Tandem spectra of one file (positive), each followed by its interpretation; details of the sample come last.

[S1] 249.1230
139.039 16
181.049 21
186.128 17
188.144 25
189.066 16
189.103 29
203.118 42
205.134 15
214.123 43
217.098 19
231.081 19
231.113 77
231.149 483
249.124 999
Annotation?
Composition C13H17N2O3+; not identified further. Elutes at 2.5 min.

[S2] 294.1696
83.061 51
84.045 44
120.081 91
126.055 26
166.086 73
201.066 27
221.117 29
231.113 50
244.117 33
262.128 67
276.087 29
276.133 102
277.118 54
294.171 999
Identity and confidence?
Ion formula probably C16H24NO4+. Elutes at 2.5 min.

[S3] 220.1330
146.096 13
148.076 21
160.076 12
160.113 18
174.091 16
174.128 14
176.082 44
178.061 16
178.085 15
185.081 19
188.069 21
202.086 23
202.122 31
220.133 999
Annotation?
Ion C13H18NO2+, likely [M+H]+ of C13H17NO2; structure open. Elutes at 2.6 min.

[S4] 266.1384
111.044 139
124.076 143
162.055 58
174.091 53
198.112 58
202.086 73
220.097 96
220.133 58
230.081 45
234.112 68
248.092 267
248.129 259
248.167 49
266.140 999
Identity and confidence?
Composition C14H20NO4+; not identified further. Elutes at 2.6 min.
Fragment ions: 266.140: C14H20NO4+ precursor; 248.129: C14H18NO3+; 220.097: C12H14NO3+; 202.086: C12H12NO2+; 198.112: C10H16NO3+; 174.091: C11H12NO+; 162.055: C9H8NO2+; 124.076: C7H10NO+; 111.044: C6H7O2+

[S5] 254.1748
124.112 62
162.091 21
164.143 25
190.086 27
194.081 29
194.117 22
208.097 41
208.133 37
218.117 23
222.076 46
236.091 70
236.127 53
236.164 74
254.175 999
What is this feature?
Composition C14H24NO3+; not identified further. Elutes at 2.6 min.

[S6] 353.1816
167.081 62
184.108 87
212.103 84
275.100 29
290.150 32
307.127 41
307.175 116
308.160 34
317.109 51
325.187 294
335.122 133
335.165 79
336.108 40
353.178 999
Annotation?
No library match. No confident formula. Precursor loses CO to 325.187. By mass alone: 167.081 C8H11N2O2+. Elutes at 2.6 min.

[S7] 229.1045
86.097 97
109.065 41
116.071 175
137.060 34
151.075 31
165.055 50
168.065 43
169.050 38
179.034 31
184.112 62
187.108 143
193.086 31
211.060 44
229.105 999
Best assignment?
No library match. No confident formula. By mass alone: 169.050 C8H9O4+. Elutes at 2.6 min.

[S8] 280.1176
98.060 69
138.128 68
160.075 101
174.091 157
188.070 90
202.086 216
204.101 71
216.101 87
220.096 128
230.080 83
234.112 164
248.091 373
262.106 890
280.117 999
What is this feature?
Composition C14H18NO5+; not identified further. Elutes at 2.6 min.

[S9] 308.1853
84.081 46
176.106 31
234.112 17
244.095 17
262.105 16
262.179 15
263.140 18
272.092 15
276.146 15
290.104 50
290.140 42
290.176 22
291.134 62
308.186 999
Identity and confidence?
Ion formula probably C17H26NO4+. Another ion of the same compound would help confirm this. Elutes at 2.7 min.

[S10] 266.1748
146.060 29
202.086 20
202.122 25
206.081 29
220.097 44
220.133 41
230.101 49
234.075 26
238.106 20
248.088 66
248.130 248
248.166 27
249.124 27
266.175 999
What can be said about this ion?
Ion formula probably C15H24NO3+. Elutes at 2.7 min.

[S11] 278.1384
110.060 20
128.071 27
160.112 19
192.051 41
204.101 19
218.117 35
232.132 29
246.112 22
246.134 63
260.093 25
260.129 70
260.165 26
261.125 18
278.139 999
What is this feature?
Ion formula probably C15H20NO4+. Elutes at 2.7 min.
Fragment ions: 278.139: C15H20NO4+ precursor; 260.129: C15H18NO3+; 246.112: C14H16NO3+; 160.112: C11H14N+; 128.071: C6H10NO2+; 110.060: C6H8NO+

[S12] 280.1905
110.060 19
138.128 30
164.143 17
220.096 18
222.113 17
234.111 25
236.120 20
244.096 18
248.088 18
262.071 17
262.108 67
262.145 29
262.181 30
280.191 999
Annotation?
Composition C16H26NO3+; not identified further. This scan alone may not settle the call. Elutes at 2.7 min.

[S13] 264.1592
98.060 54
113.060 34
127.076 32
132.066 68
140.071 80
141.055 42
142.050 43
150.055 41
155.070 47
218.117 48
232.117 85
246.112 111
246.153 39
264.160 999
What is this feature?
Composition C15H22NO3+; not identified further. Elutes at 2.7 min.
Fragment ions: 264.160: C15H22NO3+ precursor; 218.117: C13H16NO2+; 155.070: C8H11O3+; 150.055: C8H8NO2+; 142.050: C6H8NO3+; 141.055: C7H9O3+; 140.071: C7H10NO2+; 132.066: C5H10NO3+; 127.076: C7H11O2+; 113.060: C6H9O2+; 98.060: C5H8NO+

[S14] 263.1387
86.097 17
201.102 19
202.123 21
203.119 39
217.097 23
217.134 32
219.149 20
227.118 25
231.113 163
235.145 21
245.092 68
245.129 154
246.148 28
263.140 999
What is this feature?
Ion C14H19N2O3+, likely [M+H]+ of C14H18N2O3; structure open. Elutes at 2.8 min.
Fragment ions: 263.140: C14H19N2O3+ precursor; 245.129: C14H17N2O2+; 235.145: C13H19N2O2+; 231.113: C13H15N2O2+; 227.118: C14H15N2O+; 217.134: C13H17N2O+; 217.097: C12H13N2O2+; 203.119: C12H15N2O+; 202.123: C13H16NO+; 201.102: C12H13N2O+; 86.097: C5H12N+

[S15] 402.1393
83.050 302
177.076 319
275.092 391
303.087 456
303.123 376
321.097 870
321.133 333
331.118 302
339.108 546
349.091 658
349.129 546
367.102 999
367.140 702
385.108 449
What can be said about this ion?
Ion C17H24NO10+, likely [M+NH4]+ of C17H20O10; structure open. Elutes at 2.8 min.
Fragment ions: 339.108: C16H19O8+; 321.097: C16H17O7+; 303.087: C16H15O6+; 275.092: C15H15O5+; 177.076: C7H13O5+; 83.050: C5H7O+

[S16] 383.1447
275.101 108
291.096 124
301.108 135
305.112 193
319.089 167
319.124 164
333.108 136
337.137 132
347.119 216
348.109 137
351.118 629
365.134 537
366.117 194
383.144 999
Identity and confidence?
Composition C17H23N2O8+; not identified further. This scan alone may not settle the call. Elutes at 2.8 min.

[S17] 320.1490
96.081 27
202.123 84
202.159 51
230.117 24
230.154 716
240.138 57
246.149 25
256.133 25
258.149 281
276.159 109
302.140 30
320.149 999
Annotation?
Ion C17H22NO5+, likely [M+H]+ of C17H21NO5; structure open. Elutes at 2.8 min.
Fragment ions: 320.149: C17H22NO5+ precursor; 302.140: C17H20NO4+; 276.159: C16H22NO3+; 258.149: C16H20NO2+; 240.138: C16H18NO+; 230.154: C15H20NO+; 202.159: C14H20N+; 202.123: C13H16NO+

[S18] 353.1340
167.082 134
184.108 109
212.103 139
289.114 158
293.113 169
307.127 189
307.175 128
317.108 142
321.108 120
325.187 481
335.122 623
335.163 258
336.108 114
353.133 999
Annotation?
Ion formula probably C16H21N2O7+. This scan alone may not settle the call. Elutes at 2.8 min.

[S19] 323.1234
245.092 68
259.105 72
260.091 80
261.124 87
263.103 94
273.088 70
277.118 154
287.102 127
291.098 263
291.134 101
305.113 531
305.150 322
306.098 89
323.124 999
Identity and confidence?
Composition C15H19N2O6+; not identified further. Elutes at 2.8 min.

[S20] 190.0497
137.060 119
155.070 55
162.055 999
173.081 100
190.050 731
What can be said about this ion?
Tentatively Kynurenic acid, O=C(O)c1cc(=O)c2ccccc2[nH]1 (C10H7NO3, [M+H]+). Elutes at 2.9 min.
Fragment ions: 190.050: C10H8NO3+ precursor; 162.055: C9H8NO2+
Structure candidates for C10H7NO3 [M+H]+, most likely first: Kynurenic acid, O=C(O)c1cc(=O)c2ccccc2[nH]1: 63%; 8-hydroxy-2-quinolinecarboxylic acid, O=C(O)c1ccc2cccc(O)c2n1: 6%; something else: 31%

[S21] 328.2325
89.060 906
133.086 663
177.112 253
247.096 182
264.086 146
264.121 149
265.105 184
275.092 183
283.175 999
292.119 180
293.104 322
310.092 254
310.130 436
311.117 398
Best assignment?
Ion C14H34NO7+, likely [M+NH4]+ of C14H30O7; structure open. Elutes at 2.9 min.

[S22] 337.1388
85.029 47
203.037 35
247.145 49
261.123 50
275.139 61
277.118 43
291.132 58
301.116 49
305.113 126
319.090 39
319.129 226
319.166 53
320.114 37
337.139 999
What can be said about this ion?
Composition C16H21N2O6+; not identified further. Elutes at 2.9 min.

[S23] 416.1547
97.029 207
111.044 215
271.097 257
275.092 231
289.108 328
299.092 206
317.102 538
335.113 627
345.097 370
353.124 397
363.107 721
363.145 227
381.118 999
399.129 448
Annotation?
Ion C18H26NO10+, likely [M+NH4]+ of C18H22O10; structure open. Elutes at 2.9 min.
Fragment ions: 399.129: C18H23O10+; 353.124: C17H21O8+; 345.097: C18H17O7+; 335.113: C17H19O7+; 317.102: C17H17O6+; 299.092: C17H15O5+; 289.108: C16H17O5+; 275.092: C15H15O5+; 271.097: C16H15O4+; 111.044: C6H7O2+; 97.029: C5H5O2+

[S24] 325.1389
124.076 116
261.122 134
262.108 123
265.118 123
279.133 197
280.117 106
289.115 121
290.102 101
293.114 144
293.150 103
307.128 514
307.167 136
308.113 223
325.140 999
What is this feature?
Composition C15H21N2O6+; not identified further. Elutes at 2.9 min.
Fragment ions: 325.140: C15H21N2O6+ precursor; 308.113: C15H18NO6+; 293.114: C14H17N2O5+; 265.118: C13H17N2O4+; 262.108: C14H16NO4+; 124.076: C7H10NO+

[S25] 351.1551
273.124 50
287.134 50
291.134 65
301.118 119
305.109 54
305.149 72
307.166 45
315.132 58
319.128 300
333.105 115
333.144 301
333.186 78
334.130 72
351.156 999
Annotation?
Ion formula probably C17H23N2O6+. Elutes at 3.0 min.

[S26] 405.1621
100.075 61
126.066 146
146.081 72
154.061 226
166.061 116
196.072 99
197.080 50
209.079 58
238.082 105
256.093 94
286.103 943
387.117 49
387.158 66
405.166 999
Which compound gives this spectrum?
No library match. Formula candidates: C16H21N8O5+, score 0.14. By mass alone: 154.061 C6H8N3O2+, 146.081 C6H12NO3+, 126.066 C5H8N3O+. Elutes at 3.0 min.

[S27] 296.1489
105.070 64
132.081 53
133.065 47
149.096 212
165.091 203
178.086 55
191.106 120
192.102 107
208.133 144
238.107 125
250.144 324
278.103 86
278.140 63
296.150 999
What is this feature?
Ion C15H22NO5+, likely [M+H]+ of C15H21NO5; structure open. Elutes at 3.1 min.
Fragment ions: 296.150: C15H22NO5+ precursor; 278.140: C15H20NO4+; 250.144: C14H20NO3+; 238.107: C12H16NO4+; 208.133: C12H18NO2+; 192.102: C11H14NO2+; 191.106: C12H15O2+; 178.086: C10H12NO2+; 165.091: C10H13O2+; 149.096: C10H13O+; 133.065: C9H9O+; 132.081: C9H10N+; 105.070: C8H9+

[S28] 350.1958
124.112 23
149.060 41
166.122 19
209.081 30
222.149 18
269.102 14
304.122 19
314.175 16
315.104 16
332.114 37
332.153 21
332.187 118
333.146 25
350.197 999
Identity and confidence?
Ion formula probably C19H28NO5+. Elutes at 3.1 min.
Fragment ions: 350.197: C19H28NO5+ precursor; 332.187: C19H26NO4+; 314.175: C19H24NO3+; 222.149: C13H20NO2+; 209.081: C11H13O4+; 166.122: C10H16NO+; 149.060: C9H9O2+; 124.112: C8H14N+

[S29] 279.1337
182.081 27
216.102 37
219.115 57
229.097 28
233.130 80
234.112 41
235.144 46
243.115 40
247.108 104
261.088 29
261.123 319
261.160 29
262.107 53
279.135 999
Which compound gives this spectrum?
Ion formula probably C14H19N2O4+. Elutes at 3.1 min.
Fragment ions: 279.135: C14H19N2O4+ precursor; 261.123: C14H17N2O3+; 247.108: C13H15N2O3+; 235.144: C13H19N2O2+; 234.112: C13H16NO3+; 233.130: C13H17N2O2+; 229.097: C13H13N2O2+; 216.102: C13H14NO2+; 182.081: C9H12NO3+

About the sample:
Source given for the study: environmental samples
Acquired on: Q Exactive
Time: 20 h
Dose: 0 ng
Material: seawater extracted on PPL resin
Treatment: xenobiotic mix spike
Storage ph: 2
Setting: coastal seawater pier
Study: Ocean Xenobiotoc PPL Extraction Efficiency Experiment
